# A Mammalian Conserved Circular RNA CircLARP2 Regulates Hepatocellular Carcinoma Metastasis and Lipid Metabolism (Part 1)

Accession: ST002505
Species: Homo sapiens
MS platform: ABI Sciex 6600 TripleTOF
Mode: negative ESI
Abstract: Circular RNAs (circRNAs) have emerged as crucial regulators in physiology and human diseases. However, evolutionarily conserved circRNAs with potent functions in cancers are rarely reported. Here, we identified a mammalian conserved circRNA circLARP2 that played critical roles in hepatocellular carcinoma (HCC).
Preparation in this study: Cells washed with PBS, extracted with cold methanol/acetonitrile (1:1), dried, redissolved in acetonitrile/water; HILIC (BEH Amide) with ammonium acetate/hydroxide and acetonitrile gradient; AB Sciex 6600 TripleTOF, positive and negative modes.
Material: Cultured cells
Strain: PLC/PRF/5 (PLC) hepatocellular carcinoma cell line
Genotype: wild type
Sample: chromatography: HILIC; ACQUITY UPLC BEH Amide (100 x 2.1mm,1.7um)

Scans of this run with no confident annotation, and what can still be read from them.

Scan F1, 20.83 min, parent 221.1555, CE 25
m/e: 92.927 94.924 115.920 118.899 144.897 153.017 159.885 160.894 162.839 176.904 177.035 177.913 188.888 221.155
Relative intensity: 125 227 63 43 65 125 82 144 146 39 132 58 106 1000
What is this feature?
Tentative composition C14H21O2-. The spectrum may be mixed.

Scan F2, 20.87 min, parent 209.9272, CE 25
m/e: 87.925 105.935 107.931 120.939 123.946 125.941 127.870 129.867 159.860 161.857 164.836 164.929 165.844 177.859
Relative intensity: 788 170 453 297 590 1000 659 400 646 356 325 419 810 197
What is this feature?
Reads as inorganic or metal-containing ion. Estimated probability 0.80.

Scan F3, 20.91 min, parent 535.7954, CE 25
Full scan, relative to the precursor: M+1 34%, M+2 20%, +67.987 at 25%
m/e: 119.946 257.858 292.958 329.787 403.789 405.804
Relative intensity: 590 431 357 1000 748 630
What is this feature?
Reads as inorganic or metal-containing ion. Estimated probability 0.80.

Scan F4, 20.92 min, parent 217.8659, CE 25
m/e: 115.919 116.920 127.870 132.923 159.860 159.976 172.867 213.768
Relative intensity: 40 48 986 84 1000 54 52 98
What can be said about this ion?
Reads as inorganic or metal-containing ion. Estimated probability 0.80.

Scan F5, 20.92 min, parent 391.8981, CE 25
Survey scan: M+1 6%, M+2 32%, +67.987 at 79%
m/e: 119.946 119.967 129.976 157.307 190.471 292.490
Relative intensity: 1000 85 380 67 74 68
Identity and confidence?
Reads as inorganic or metal-containing ion. Estimated probability 0.80.

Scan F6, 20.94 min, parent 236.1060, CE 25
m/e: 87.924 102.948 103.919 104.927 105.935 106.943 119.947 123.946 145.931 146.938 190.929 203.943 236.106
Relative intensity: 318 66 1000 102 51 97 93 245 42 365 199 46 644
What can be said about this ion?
Reads as inorganic or metal-containing ion. Estimated probability 0.80. The spectrum may be mixed.

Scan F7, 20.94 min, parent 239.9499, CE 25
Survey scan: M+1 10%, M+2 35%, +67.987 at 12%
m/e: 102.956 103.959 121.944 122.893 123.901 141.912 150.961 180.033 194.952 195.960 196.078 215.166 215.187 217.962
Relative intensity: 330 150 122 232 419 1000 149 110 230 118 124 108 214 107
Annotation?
Reads as inorganic or metal-containing ion. Estimated probability 0.80.

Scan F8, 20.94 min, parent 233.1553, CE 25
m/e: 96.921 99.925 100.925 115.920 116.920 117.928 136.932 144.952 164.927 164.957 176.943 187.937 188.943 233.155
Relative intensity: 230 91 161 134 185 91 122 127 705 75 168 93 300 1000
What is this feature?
Reads as inorganic or metal-containing ion. Estimated probability 0.80. The spectrum may be mixed.
